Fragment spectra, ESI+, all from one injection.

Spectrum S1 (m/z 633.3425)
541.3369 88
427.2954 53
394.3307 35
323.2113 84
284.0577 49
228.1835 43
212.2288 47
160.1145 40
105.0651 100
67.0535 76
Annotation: Composition C40H51NaO3P+; not identified further. This ion alone may not settle the call. Much of the strong signal is not assigned to this ion. Retention 3.2 min.

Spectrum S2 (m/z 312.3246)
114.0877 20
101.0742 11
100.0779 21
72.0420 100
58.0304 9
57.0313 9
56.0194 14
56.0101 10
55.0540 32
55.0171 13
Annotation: Composition C20H42NO+; not identified further. This scan alone may not settle the call. Much of the strong signal is not assigned to this ion. Retention 3.4 min.

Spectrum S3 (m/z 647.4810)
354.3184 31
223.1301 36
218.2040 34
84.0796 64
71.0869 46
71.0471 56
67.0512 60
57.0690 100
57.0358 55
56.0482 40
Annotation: Fragments with one fitting formula: 84.0796 C5H10N+, 71.0869 C5H11+, 57.0690 C4H9+, 56.0482 C3H6N+. Often a marker: 84.0796 (lysine or pipecolate immonium); isomers are possible. Retention 3.2 min.

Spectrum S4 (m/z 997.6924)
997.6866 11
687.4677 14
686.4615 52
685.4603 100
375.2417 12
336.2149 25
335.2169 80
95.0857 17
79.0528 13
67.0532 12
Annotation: Ion formula probably C57H98NaO12+. Retention 3.2 min.
Assigned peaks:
- 997.6866 precursor
- 335.2169 C18H32NaO4+
- 95.0857 C7H11+

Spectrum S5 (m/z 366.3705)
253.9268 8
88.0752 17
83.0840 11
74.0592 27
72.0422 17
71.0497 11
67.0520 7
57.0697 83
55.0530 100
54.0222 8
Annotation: Formula candidates: C24H48NO+ 0.76. Top candidate: [M+H]+ of C24H47NO. Under C24H48NO+: peaks explained: 88.0752 C4H10NO+, 83.0840 C6H11+, 74.0592 C3H8NO+, 71.0497 C4H7O+, 57.0697 C4H9+, 55.0530 C4H7+. Retention 3.3 min.

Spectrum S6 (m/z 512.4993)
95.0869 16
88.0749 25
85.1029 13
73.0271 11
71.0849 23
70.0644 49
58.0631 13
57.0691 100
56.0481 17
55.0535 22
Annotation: Formula candidates: C32H66NO3+ 0.64. Under C32H66NO3+: fragments: 88.0749 C4H10NO+, 73.0271 C3H5O2+, 71.0849 C5H11+, 70.0644 C4H8N+, 57.0691 C4H9+, 56.0481 C3H6N+, 55.0535 C4H7+. Retention 3.2 min.

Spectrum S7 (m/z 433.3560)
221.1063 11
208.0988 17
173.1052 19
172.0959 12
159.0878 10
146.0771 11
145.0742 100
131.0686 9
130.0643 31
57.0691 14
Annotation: Ion formula probably C30H45N2+. Confidence 0.53. Retention 3.2 min.
Assigned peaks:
- 221.1063 C15H13N2+
- 173.1052 C11H13N2+
- 145.0742 C9H9N2+
- 130.0643 C9H8N+
- 57.0691 C4H9+

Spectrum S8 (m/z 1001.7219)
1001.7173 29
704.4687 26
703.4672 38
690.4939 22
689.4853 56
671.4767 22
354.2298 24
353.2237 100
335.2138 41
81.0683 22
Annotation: Ion formula probably C57H102NaO12+. Retention 3.4 min.

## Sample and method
Sample origin: Antarctic bacteria
Acquired on: Agilent QTOF
Preparation in this study: In situ ethyl acetate extraction of 7-day cultures at 15 °C, dried, resuspended in methanol; 1 µL on Zorbax C8 RRHD column, water/acetonitrile gradient, Agilent QTOF MS/MS at 20 eV.
Medium: ISP4
Project: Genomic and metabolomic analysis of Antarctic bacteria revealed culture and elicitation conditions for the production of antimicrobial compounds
